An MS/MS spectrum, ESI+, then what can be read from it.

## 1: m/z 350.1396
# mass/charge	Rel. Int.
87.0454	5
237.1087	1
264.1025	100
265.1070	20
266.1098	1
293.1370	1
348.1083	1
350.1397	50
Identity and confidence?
Tentative formulas, best first: C13H24N3O6S+ 0.23. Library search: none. RT 2.8 min.

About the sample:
Organism: Plenodomus chelidonii
MS platform: impact HD
Preparation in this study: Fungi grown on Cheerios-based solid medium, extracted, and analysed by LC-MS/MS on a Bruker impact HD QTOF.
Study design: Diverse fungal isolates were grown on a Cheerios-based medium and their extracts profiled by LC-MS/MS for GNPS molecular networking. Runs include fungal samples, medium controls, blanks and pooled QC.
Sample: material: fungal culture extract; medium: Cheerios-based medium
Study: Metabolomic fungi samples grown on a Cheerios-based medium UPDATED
